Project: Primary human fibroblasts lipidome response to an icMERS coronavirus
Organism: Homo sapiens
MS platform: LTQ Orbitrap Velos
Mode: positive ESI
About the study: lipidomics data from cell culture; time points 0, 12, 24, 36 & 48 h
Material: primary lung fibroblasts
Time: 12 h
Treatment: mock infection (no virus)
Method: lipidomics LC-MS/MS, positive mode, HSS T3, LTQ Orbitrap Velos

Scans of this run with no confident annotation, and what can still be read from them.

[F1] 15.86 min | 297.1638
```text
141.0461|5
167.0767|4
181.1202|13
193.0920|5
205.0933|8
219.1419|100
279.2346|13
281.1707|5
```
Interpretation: The ion is C23H21+. This scan alone may not settle the call. Much of the strong signal is not assigned to this ion.

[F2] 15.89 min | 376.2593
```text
255.2485|7
259.2537|4
260.1683|12
274.1304|20 <C15H18N2O3+•>
275.2026|40
291.1830|33 <C17H25NO3+•>
292.1940|100 <C20H24N2+•>
293.2575|30 <C18H33N2O+>
294.2359|4
302.2421|9
313.2200|6
318.3047|19
319.2621|22 <C19H33N3O+•>
320.2746|5
331.2445|13
332.2508|9
358.2777|38
359.2422|15
```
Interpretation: Ion C21H34N3O3+, likely [M+H]+ of C21H33N3O3; structure open. This scan alone may not settle the call.
Structure candidates for C21H33N3O3 [M+H]+, most likely first: CC(C)(C)C(=O)Nc1cc(NC(=O)C(C)(C)C)cc(NC(=O)C(C)(C)C)c1 43%; CC(C)(C)C(=O)Nc1ccc(NC(=O)C(C)(C)C)c(NC(=O)C(C)(C)C)c1 5%; CCC1C=CCCC2(CC3CCC4CC5(NC(=N2)N34)OC(C)CCC5O)O1 3%; other 49%

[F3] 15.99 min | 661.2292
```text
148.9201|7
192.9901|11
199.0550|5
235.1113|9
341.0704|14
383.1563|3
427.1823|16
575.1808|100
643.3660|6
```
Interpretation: Ion formula probably C36H37O12+. This scan alone may not settle the call. Much of the strong signal is not assigned to this ion.

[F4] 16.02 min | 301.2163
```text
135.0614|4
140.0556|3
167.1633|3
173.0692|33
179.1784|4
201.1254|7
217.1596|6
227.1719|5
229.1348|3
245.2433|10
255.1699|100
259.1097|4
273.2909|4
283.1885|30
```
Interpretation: The ion is C20H29O2+. This scan alone may not settle the call. Much of the strong signal is not assigned to this ion.

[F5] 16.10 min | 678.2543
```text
133.0859|29 <C6H13O3+>
135.0801|4 <C9H11O+>
149.0234|25 <C8H5O3+>
165.0912|6 <C10H13O2+>
177.1120|8 <C8H17O4+>
191.1066|5 <C12H15O2+>
193.0495|19 <C10H9O4+>
199.0754|8 <C13H11O2+>
227.0836|4
235.0966|9 <C13H15O4+>
247.2059|10 <C17H27O+>
291.2319|21 <C19H31O2+>
341.0644|5 <C18H13O7+>
359.0759|4 <C18H15O8+>
401.1222|7 <C21H21O8+>
427.1395|9 <C23H23O8+>
575.1541|18 <C31H27O11+>
661.2281|100 <C36H37O12+>
```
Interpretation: Ion C36H40NO12+, likely [M+NH4]+ of C36H36O12; structure open.
Structure candidates for C36H36O12 [M+NH4]+, most likely first: CC1(C)COC(=O)c2ccc(cc2)C(=O)OCCOC(=O)c2ccc(cc2)C(=O)OCC(C)(C)COC(=O)c2ccc(cc2)C(=O)OC1 (in silico) 6%; CC1(C)COC(=O)c2cccc(c2)C(=O)OCCOC(=O)c2cccc(c2)C(=O)OCC(C)(C)COC(=O)c2cccc(c2)C(=O)OC1 (in silico) 5%; other 89%

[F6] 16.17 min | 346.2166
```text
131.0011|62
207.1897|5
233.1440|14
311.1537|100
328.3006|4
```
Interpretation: Ion formula probably C24H28NO+. This scan alone may not settle the call. Much of the strong signal is not assigned to this ion.

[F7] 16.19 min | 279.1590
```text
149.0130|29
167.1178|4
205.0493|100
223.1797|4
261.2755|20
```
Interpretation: The ion is C16H23O4+. This scan alone may not settle the call. Much of the strong signal is not assigned to this ion.

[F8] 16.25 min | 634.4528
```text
101.0596|11 <C5H9O2+>
121.0647|33 <C8H9O+>
131.0702|7 <C6H11O3+>
133.0860|100 <C6H13O3+>
135.0804|9 <C9H11O+>
147.0807|19 <C10H11O+>
149.0963|17 <C10H13O+>
163.1122|8 <C11H15O+>
165.0911|34 <C10H13O2+>
177.1123|19 <C8H17O4+>
185.1537|38 <C11H21O2+>
209.1178|13 <C12H17O3+>
247.2058|51 <C17H27O+>
273.2222|5 <C19H29O+>
287.1489|19 <C14H23O6+>
291.2320|81 <C19H31O2+>
371.2435|14 <C20H35O6+>
634.4595|6 <C33H64NO10+ (precursor)>
```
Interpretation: Tentatively Nonoxynol-9, CCCCCCCCCc1ccc(OCCOCCOCCOCCOCCOCCOCCOCCOCCO)cc1 (C33H60O10, [M+NH4]+). Class: Phenol ethers.
Structure candidates for C33H60O10 [M+NH4]+, most likely first: Nonoxynol-9, CCCCCCCCCc1ccc(OCCOCCOCCOCCOCCOCCOCCOCCOCCO)cc1 64%; CCC(C)CC(C)(CC)c1ccc(OCCOCCOCCOCCOCCOCCOCCOCCOCCO)cc1 6%; CCC(C)CCC(CC)c1ccc(OCCOCCOCCOCCOCCOCCOCCOCCOCCO)cc1 5%; CCCCCCC(C)(C)c1ccc(OCCOCCOCCOCCOCCOCCOCCOCCOCCO)cc1 4%; other 21%

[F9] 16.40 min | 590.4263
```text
121.0648|32 <C8H9O+>
133.0859|100
135.0805|5 <C9H11O+>
147.0806|18 <C10H11O+>
149.0961|11 <C10H13O+>
163.1119|7 <C11H15O+>
165.0910|37 <C10H13O2+>
177.1121|23
191.1063|5 <C12H15O2+>
193.1225|4 <C12H17O2+>
209.1170|17 <C12H17O3+>
221.1382|6
247.2057|50 <C17H27O+>
273.2207|5 <C19H29O+>
291.2319|84 <C19H31O2+>
335.2574|6
447.2587|4 <C22H39O9+>
590.4330|9 <C31H60NO9+ (precursor)>
```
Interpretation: Tentatively CCCCCCCCCc1ccc(OCCOCCOCCOCCOCCOCCOCCOCCO)cc1 or a related isomer (C31H56O9, [M+NH4]+).
Structure candidates for C31H56O9 [M+NH4]+, most likely first: CCCCCCCCCc1ccc(OCCOCCOCCOCCOCCOCCOCCOCCO)cc1 32%; CCCCCCC(C)(C)c1ccc(OCCOCCOCCOCCOCCOCCOCCOCCO)cc1 6%; CCC(C)CCC(CC)c1ccc(OCCOCCOCCOCCOCCOCCOCCOCCO)cc1 4%; CCCCC(CCCC)c1ccc(OCCOCCOCCOCCOCCOCCOCCOCCO)cc1 4%; CCCCCC(C)(CC)c1ccc(OCCOCCOCCOCCOCCOCCOCCOCCO)cc1 3%; other 51%

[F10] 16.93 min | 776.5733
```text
97.1006|4
98.9541|3
105.0698|6 <C8H9+>
117.0908|15 <C6H13O2+>
128.1645|4
131.0690|4
133.0859|100 <C6H13O3+>
177.1122|30 <C8H17O4+>
184.0737|15 <C9H12O4+•>
260.0706|3
275.8827|3
328.2698|3
330.7613|5
343.2885|4
347.4109|4
403.7726|4
464.3376|4
501.1664|4
```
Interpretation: Tentatively CCCCCCCCCCCCOCCOCCOCCOCCOCCOCCOCCOCCOCCOCCOCCOCCOCCO or a related isomer (C38H78O14, [M+NH4]+). Class: Organooxygen compounds.
Structure candidates for C38H78O14 [M+NH4]+, most likely first: CCCCCCCCCCCCOCCOCCOCCOCCOCCOCCOCCOCCOCCOCCOCCOCCOCCO 53%; other 47%

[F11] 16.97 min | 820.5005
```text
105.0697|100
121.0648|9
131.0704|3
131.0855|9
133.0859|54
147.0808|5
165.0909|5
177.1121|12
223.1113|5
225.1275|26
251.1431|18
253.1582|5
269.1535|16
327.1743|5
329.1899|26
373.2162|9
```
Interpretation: Low-mass fragments fit 133.0859 C6H13O3+, 131.0855 C10H11+, 121.0648 C8H9O+, 105.0697 C8H9+. Often a marker: 133.0859 (polyethylene glycol unit); isomers are possible.

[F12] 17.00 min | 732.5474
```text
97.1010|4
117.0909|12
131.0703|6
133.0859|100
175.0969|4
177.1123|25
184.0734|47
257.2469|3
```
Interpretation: Low-mass fragments fit 133.0859 C6H13O3+, 131.0703 C6H11O3+, 117.0909 C6H13O2+. Often a marker: 133.0859 (polyethylene glycol unit); isomers are possible.

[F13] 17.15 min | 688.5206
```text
111.1166|3
117.0908|12 <C6H13O2+>
131.0702|4
133.0859|100 <C6H13O3+>
177.1120|25 <C8H17O4+>
221.1380|4
257.2482|4
```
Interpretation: Tentatively CCCCCCCCCCCCOCCOCCOCCOCCOCCOCCOCCOCCOCCOCCOCCO or a related isomer (C34H70O12, [M+NH4]+). Class: Organooxygen compounds.
Structure candidates for C34H70O12 [M+NH4]+, most likely first: CCCCCCCCCCCCOCCOCCOCCOCCOCCOCCOCCOCCOCCOCCOCCO 69%; other 31%

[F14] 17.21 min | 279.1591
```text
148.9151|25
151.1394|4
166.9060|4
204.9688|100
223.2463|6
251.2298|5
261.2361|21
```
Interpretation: The ion is C16H23O4+. This scan alone may not settle the call. Much of the strong signal is not assigned to this ion.

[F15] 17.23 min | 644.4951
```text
97.1011|4
111.1173|3
117.0909|13 <C6H13O2+>
131.0701|4
133.0860|100 <C6H13O3+>
169.1961|3
177.1122|28 <C8H17O4+>
221.1387|4
257.2480|5 <C16H33O2+>
```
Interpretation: Tentatively CCCCCCCCCCCCOCCOCCOCCOCCOCCOCCOCCOCCOCCOCCO or a related isomer (C32H66O11, [M+NH4]+).
Structure candidates for C32H66O11 [M+NH4]+, most likely first: CCCCCCCCCCCCOCCOCCOCCOCCOCCOCCOCCOCCOCCOCCO 57%; other 43%

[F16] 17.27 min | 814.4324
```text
107.0490|9 <C7H7O+>
135.0804|100 <C9H11O+>
184.0734|6
267.1384|4
325.1801|10 <C21H25O3+>
419.2217|34 <C27H31O4+>
703.3640|4 <C45H51O7+>
```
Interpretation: Tentatively CC(C)(c1ccc(O)cc1)c1ccc(OCC(O)COc2ccc(C(C)(C)c3ccc(OCC(O)COc4ccc(C(C)(C)c5ccc(O)cc5)cc4)cc3)cc2)cc1 or a related isomer (C51H56O8, [M+NH4]+). Class: Benzene and substituted derivatives.
Structure candidates for C51H56O8 [M+NH4]+, most likely first: CC(C)(c1ccc(O)cc1)c1ccc(OCC(O)COc2ccc(C(C)(C)c3ccc(OCC(O)COc4ccc(C(C)(C)c5ccc(O)cc5)cc4)cc3)cc2)cc1 42%; other 58%

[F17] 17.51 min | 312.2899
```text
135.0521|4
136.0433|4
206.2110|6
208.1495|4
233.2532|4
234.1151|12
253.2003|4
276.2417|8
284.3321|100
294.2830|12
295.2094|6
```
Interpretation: Ion formula probably C19H38NO2+. Much of the strong signal is not assigned to this ion.

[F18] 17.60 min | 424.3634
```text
96.9837|4
97.1008|7 <C7H13+>
101.9875|4
128.9541|4
133.0858|100
151.0970|9 <C6H15O4+>
177.1124|23
196.2173|4
230.2478|7 <C14H32NO+>
239.1489|67 <C10H23O6+>
257.2480|11
346.0936|5
365.1940|11
406.2280|7
406.3547|6
407.3371|48 <C22H47O6+>
```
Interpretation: [M+NH4]+ of C22H46O6; probably Laureth-5, CCCCCCCCCCCCOCCOCCOCCOCCOCCO or a near isomer. Class: Organooxygen compounds.
Structure candidates for C22H46O6 [M+NH4]+, most likely first: Laureth-5, CCCCCCCCCCCCOCCOCCOCCOCCOCCO 39%; other 61%

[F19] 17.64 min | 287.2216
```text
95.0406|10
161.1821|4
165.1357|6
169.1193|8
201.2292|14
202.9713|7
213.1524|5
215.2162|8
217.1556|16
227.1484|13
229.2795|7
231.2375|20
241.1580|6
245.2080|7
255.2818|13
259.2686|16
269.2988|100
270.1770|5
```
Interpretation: Ion formula probably C16H31O4+. This scan alone may not settle the call. Much of the strong signal is not assigned to this ion.

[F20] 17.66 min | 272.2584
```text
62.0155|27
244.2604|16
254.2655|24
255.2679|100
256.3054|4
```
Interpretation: The ion is C16H34NO2+. Much of the strong signal is not assigned to this ion.

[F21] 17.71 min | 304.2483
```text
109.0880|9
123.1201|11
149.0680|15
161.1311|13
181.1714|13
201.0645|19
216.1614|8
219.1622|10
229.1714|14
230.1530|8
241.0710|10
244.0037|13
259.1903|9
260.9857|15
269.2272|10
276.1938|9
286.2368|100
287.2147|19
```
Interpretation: Ion formula probably C16H34NO4+.

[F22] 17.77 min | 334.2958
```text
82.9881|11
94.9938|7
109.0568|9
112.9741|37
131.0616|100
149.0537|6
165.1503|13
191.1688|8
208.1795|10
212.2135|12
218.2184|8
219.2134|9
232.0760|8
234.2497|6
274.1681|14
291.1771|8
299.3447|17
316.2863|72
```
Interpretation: Ion formula probably C18H40NO4+. This scan alone may not settle the call. Much of the strong signal is not assigned to this ion.

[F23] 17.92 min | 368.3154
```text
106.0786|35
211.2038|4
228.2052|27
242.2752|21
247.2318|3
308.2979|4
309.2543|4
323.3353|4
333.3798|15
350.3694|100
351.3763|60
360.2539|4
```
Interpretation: Ion formula probably C22H42NO3+. This scan alone may not settle the call. Much of the strong signal is not assigned to this ion.

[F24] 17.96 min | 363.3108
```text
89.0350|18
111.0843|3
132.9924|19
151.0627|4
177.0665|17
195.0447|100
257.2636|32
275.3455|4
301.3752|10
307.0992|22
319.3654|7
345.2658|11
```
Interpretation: The ion is C20H43O5+. This scan alone may not settle the call. Much of the strong signal is not assigned to this ion.

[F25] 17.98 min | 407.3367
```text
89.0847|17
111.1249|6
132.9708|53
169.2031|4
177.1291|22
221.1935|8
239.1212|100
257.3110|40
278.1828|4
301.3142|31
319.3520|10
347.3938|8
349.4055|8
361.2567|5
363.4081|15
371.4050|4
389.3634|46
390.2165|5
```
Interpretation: The ion is C22H47O6+. This scan alone may not settle the call. Much of the strong signal is not assigned to this ion.
